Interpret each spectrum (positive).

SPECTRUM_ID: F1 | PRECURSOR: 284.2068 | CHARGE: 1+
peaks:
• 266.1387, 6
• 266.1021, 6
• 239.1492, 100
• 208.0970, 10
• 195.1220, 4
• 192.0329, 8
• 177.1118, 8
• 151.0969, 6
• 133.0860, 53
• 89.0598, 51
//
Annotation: Tentatively 3,6,9,12,15-Pentaoxaheptadecan-1-ol, CCOCCOCCOCCOCCOCCO (C12H26O6, [M+NH4]+). RT = 1.1 min.
Peaks: 89.0598 C4H9O2+; 133.0860 C6H13O3+; 151.0969 C6H15O4+; 195.1220 C8H19O5+; 239.1492 C10H23O6+
Candidates for C12H26O6 [M+NH4]+, with the chance of each: 3,6,9,12,15-Pentaoxaheptadecan-1-ol, CCOCCOCCOCCOCCOCCO: 0.53; none of these: 0.47

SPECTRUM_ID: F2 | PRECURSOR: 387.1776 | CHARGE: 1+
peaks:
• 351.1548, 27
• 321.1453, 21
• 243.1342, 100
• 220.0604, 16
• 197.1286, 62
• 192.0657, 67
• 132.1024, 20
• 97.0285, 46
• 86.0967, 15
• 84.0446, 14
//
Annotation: Best ion formula, uncertain: C17H27N2O8+. RT = 1.1 min.
Peaks: 84.0446 C4H6NO+; 86.0967 C5H12N+; 97.0285 C5H5O2+; 132.1024 C6H14NO2+; 192.0657 C10H10NO3+; 197.1286 C10H17N2O2+; 243.1342 C11H19N2O4+; 321.1453 C16H21N2O5+; 351.1548 C17H23N2O6+

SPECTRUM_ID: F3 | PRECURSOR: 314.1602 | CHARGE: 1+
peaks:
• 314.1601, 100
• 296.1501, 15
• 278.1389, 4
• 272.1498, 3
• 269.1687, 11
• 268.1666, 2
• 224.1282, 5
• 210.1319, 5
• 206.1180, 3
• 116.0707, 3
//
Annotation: Best ion formula, uncertain: C15H24NO6+. RT = 1.2 min.
Peaks: 116.0707 C5H10NO2+; 206.1180 C12H16NO2+; 224.1282 C12H18NO3+; 272.1498 C13H22NO5+; 278.1389 C15H20NO4+; 296.1501 C15H22NO5+; 314.1601 C15H24NO6+ (precursor)

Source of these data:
Source: Bacillus subtilis
Instrument: Q Exactive
Preparation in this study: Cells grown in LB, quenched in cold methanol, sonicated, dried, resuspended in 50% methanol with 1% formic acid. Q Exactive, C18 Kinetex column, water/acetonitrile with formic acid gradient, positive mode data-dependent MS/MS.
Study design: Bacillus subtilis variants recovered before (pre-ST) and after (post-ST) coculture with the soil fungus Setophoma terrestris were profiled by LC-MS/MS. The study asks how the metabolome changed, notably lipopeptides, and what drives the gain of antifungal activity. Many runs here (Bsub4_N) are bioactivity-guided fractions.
Title: Bacillus-Fungus interaction IV
